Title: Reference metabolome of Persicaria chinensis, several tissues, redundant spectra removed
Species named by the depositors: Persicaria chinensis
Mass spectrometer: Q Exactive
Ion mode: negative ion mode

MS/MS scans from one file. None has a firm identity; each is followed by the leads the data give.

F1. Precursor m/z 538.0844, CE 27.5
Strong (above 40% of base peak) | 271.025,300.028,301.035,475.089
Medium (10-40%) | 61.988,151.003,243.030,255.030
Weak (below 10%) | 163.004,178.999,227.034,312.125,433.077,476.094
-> Tentative formulas, best first: C14H26N3O15P2-, score 0.41.

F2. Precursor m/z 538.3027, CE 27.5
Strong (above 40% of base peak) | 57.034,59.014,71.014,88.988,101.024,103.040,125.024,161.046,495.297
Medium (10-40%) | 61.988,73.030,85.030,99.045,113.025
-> Best ion formula, uncertain: C28H44NO9-.
Fragment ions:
57.034 C3H5O-
59.014 C2H3O2-
71.014 C3H3O2-
73.030 C3H5O2-
85.030 C4H5O2-
88.988 C2HO4-
99.045 C5H7O2-
101.024 C4H5O3-
103.040 C4H7O3-
113.025 C5H5O3-
125.024 C6H5O3-
161.046 C6H9O5-
495.297 C27H43O8- (HNCO lost)

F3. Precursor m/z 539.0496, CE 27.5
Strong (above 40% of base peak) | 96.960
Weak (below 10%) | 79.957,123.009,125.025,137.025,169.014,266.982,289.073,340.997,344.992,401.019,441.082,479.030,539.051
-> Tentative formulas, best first: C22H19O14S-, score 0.15.

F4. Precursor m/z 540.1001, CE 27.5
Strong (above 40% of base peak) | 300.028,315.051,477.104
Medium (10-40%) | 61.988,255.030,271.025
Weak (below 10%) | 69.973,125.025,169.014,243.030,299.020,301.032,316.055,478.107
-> Fragments with one fitting formula: 125.025 C6H5O3-. Tentative formulas, best first: C26H23ClN3O6S-, score 0.12.

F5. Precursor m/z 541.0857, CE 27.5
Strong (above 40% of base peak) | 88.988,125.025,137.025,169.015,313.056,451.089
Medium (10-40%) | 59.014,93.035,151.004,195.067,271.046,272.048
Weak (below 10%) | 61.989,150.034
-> Fragments with one fitting formula: 125.025 C6H5O3-, 93.035 C6H5O-, 59.014 C2H3O2-. Often a marker: 93.035 (phenolate); isomers are possible.

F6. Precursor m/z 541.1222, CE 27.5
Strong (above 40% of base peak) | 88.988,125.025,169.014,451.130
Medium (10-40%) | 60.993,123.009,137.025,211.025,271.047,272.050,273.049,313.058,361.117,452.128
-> Fragments with one fitting formula: 125.025 C6H5O3-.

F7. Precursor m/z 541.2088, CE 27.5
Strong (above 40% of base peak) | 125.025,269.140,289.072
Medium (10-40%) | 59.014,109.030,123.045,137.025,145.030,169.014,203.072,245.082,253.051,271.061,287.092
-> Best ion formula, uncertain: C29H33O10-.
Fragment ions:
59.014 C2H3O2-
109.030 C6H5O2-
123.045 C7H7O2-
125.025 C6H5O3-
137.025 C7H5O3-
145.030 C9H5O2-
169.014 C7H5O5-
203.072 C12H11O3-
245.082 C14H13O4-
253.051 C15H9O4-
269.140 C14H21O5-
271.061 C15H11O5-
287.092 C16H15O5-
289.072 C15H13O6-

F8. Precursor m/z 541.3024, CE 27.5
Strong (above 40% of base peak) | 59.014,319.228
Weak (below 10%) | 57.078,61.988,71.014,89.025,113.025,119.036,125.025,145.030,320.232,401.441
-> Likely formula C26H42O8 ([M+CH3COO]-, ion C28H45O10-).
Fragment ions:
59.014 C2H3O2-
71.014 C3H3O2-
89.025 C3H5O3-
113.025 C5H5O3-
119.036 C4H7O4-
125.025 C6H5O3-
145.030 C9H5O2-
319.228 C20H31O3-

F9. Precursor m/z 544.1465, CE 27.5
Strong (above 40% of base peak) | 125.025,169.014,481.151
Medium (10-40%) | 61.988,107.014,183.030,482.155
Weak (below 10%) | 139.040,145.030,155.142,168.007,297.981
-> Best ion formula, uncertain: C26H26NO12-.
Fragment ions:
125.025 C6H5O3-
139.040 C7H7O3-
145.030 C9H5O2-
169.014 C7H5O5-
183.030 C8H7O5-

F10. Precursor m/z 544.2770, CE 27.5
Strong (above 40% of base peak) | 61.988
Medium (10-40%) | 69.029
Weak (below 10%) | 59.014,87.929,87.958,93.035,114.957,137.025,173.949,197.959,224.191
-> Best ion formula, uncertain: C26H42NO11-.
Fragment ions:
137.025 C7H5O3-

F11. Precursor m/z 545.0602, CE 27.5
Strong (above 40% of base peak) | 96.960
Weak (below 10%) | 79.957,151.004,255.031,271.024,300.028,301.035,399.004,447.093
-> Reads as inorganic or metal-containing ion.

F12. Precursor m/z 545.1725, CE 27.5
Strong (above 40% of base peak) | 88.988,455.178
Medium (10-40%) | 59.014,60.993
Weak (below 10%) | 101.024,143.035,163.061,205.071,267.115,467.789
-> Best ion formula, uncertain: C20H33O17-.
Fragment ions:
59.014 C2H3O2-
60.993 CHO3-
88.988 C2HO4-
101.024 C4H5O3-
143.035 C6H7O4-
163.061 C6H11O5-
205.071 C8H13O6-
455.178 C18H31O13- (C2H2O4 lost)

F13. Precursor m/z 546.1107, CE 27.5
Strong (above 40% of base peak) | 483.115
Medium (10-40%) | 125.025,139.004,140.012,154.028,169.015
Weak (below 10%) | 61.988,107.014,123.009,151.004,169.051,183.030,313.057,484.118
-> Best ion formula, uncertain: C21H24NO16-.
Fragment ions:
125.025 C6H5O3-
140.012 C6H4O4-•
154.028 C7H6O4-•
169.015 C7H5O5-
169.051 C8H9O4-
183.030 C8H7O5-
313.057 C13H13O9-

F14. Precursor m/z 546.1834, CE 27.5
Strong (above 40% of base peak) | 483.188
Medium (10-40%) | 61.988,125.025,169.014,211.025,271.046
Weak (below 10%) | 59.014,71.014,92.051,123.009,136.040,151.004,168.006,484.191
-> Best ion formula, uncertain: C23H32NO14-.

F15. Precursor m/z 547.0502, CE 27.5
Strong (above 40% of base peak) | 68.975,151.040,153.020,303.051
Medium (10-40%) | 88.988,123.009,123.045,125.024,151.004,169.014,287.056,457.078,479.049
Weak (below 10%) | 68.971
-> Fragments with one fitting formula: 125.024 C6H5O3-, 123.045 C7H7O2-.

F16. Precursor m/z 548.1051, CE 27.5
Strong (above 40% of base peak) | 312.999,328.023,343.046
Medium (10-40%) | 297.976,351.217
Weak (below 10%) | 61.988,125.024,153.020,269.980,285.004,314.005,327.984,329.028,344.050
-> Tentative formulas, best first: C16H28N3O14P2-, score 0.65. If C16H28N3O14P2-: fragment formulas: 343.046 C9H17N2O8P2-, 312.999 C7H11N2O8P2-, 125.024 C6H5O3-.

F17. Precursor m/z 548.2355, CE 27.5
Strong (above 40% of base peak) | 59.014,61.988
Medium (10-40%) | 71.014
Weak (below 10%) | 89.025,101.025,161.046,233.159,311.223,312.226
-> Best ion formula, uncertain: C24H38NO13-.
Fragment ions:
59.014 C2H3O2-
71.014 C3H3O2-
89.025 C3H5O3-
101.025 C4H5O3-
161.046 C6H9O5-
311.223 C18H31O4-

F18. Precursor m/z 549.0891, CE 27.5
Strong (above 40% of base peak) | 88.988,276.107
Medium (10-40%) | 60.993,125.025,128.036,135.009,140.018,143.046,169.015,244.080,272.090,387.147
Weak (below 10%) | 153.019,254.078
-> Fragments with one fitting formula: 143.046 C5H7N2O3-, 128.036 C5H6NO3-, 125.025 C6H5O3-.

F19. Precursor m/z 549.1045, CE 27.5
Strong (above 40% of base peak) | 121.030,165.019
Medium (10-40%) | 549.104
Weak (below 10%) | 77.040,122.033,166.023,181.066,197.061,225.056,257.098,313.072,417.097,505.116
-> [M-H]- of C28H22O12; a weak lead is O=C(O)c1ccc(C(=O)OCCOC(=O)c2ccc(C(=O)OCCOC(=O)c3ccc(C(=O)O)cc3)cc2)cc1 or something close to it.
Chance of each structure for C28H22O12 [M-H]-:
O=C(O)c1ccc(C(=O)OCCOC(=O)c2ccc(C(=O)OCCOC(=O)c3ccc(C(=O)O)cc3)cc2)cc1 0.38
other 0.62
Fragment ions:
121.030 C7H5O2-
165.019 C8H5O4-
549.104 C28H21O12- precursor

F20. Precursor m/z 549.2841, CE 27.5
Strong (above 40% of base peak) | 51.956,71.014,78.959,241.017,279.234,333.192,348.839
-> Best ion formula, uncertain: C26H46O10P-.
Fragment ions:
71.014 C3H3O2-
78.959 O3P-
279.234 C18H31O2-
333.192 C16H29O7-

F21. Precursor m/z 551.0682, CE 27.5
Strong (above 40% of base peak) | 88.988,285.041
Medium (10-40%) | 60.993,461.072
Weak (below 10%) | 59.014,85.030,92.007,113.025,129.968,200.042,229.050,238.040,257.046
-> Fragments with one fitting formula: 113.025 C5H5O3-, 85.030 C4H5O2-.

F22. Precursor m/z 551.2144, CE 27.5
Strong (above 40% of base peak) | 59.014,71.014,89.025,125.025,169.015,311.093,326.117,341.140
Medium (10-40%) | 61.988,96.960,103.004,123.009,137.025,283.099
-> Best ion formula, uncertain: C27H35O12-.
Fragment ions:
59.014 C2H3O2-
71.014 C3H3O2-
89.025 C3H5O3-
103.004 C3H3O4-
125.025 C6H5O3-
137.025 C7H5O3-
169.015 C7H5O5-
311.093 C18H15O5-
326.117 C19H18O5-•
341.140 C20H21O5-

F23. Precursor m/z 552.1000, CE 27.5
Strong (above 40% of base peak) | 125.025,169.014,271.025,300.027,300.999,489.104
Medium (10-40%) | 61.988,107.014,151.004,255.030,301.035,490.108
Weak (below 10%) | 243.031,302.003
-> Tentative formulas, best first: C15H28N3O15P2-, score 0.83. If C15H28N3O15P2-: peaks explained: 169.014 C7H5O5-, 125.025 C6H5O3-.

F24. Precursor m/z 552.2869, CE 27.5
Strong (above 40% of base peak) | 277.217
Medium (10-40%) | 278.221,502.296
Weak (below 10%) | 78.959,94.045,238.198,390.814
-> Tentatively the lipid LPC 18:3 (C26H48NO7P, [M+Cl]-).
Fragment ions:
277.217 C18H29O2-

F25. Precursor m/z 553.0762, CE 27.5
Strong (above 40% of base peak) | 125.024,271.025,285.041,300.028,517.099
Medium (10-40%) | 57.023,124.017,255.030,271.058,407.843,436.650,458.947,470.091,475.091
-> Best ion formula, uncertain: C24H22ClO13-.
Fragment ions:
124.017 C6H4O3-•
125.024 C6H5O3-
285.041 C15H9O6-
300.028 C15H8O7-•
517.099 C24H21O13- (HCl lost)

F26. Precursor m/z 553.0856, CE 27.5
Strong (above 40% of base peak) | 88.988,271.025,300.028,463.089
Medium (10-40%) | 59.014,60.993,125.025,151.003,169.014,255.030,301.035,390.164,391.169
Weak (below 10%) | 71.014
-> Likely formula C23H22O16 ([M-H]-, ion C23H21O16-).
Fragment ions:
59.014 C2H3O2-
60.993 CHO3-
71.014 C3H3O2-
88.988 C2HO4-
125.025 C6H5O3-
169.014 C7H5O5-
300.028 C15H8O7-•
301.035 C15H9O7-
463.089 C21H19O12- (C2H2O4 lost)

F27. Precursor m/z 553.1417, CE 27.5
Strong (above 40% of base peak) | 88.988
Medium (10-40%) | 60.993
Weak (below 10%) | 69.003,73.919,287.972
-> Best ion formula, uncertain: C21H29O17-. Class: Prenol lipids.
Fragment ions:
60.993 CHO3-
88.988 C2HO4-

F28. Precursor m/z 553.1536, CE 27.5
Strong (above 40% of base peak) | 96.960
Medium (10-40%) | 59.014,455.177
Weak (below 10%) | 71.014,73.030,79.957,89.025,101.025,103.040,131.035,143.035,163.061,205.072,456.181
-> Neutral losses: H3PO4 to 455.177. Fragments with one fitting formula: 59.014 C2H3O2-.

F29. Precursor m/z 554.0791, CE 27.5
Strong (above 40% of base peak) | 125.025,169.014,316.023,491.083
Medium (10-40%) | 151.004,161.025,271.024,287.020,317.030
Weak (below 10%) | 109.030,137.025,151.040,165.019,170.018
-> Fragments with one fitting formula: 125.025 C6H5O3-, 109.030 C6H5O2-.
